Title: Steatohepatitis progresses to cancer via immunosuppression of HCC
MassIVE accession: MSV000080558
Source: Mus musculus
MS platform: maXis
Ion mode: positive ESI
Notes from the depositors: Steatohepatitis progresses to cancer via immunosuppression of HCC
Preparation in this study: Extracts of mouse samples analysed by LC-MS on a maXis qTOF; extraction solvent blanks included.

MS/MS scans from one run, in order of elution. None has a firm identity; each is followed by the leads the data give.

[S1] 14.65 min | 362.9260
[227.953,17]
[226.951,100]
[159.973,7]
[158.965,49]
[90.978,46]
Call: Reads as inorganic or metal-containing ion. Estimated probability 0.80.

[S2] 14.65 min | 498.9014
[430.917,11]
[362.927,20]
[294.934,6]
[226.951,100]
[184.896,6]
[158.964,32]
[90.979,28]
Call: Reads as inorganic or metal-containing ion. Estimated probability 0.80.

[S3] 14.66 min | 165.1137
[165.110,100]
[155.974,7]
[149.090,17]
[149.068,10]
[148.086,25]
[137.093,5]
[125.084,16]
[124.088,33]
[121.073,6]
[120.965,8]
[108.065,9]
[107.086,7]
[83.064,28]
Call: Mass differences fit NH3 to 148.086. Low-mass fragments fit 148.086 C8H10N3+, 107.086 C8H11+. No formula scored well. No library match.

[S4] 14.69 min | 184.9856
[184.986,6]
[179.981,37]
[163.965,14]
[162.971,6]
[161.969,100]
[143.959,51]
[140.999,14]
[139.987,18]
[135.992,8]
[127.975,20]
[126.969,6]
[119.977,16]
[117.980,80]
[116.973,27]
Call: Reads as inorganic or metal-containing ion. Estimated probability 0.80.

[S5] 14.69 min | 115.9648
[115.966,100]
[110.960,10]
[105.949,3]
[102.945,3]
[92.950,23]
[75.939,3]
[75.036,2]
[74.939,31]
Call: Reads as inorganic or metal-containing ion. Estimated probability 0.80.

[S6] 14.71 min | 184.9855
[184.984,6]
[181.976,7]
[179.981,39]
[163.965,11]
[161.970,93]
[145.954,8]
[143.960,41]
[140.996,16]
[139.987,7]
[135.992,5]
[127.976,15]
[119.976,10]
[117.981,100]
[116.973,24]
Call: Reads as inorganic or metal-containing ion. Estimated probability 0.80.

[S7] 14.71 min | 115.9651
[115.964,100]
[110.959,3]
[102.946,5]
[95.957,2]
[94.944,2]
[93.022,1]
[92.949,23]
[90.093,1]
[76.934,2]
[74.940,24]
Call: Reads as inorganic or metal-containing ion. Estimated probability 0.80.

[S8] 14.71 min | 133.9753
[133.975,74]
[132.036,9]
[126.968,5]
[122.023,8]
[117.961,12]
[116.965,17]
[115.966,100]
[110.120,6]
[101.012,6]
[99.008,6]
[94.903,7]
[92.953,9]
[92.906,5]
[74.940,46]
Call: Reads as inorganic or metal-containing ion. Estimated probability 0.80.

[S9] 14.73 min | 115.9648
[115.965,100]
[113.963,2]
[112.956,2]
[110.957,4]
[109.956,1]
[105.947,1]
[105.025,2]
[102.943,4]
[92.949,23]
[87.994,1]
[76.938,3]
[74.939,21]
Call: Reads as inorganic or metal-containing ion. Estimated probability 0.80.

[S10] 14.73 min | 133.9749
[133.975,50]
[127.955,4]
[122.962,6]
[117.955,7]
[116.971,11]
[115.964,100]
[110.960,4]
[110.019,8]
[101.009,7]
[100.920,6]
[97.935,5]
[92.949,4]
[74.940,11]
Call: Reads as inorganic or metal-containing ion. Estimated probability 0.80.

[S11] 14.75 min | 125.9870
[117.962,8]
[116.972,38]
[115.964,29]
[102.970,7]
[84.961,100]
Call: Reads as inorganic or metal-containing ion. Estimated probability 0.80.

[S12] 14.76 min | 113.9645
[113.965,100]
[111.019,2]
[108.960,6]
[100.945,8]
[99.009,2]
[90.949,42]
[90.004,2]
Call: Likely iron adduct ion: FeC2H4NO+. Estimated probability 0.96.

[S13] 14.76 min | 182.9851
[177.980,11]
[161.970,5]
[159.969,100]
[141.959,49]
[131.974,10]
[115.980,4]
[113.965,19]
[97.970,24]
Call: Reads as inorganic or metal-containing ion. Estimated probability 0.80.

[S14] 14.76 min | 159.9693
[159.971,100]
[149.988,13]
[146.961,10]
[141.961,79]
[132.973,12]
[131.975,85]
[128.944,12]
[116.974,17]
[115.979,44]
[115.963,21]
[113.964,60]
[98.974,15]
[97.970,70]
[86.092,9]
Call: Reads as inorganic or metal-containing ion. Estimated probability 0.80.

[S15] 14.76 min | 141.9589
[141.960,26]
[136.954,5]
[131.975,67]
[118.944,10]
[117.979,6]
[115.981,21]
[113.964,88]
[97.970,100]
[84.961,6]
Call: Reads as inorganic or metal-containing ion. Estimated probability 0.80.
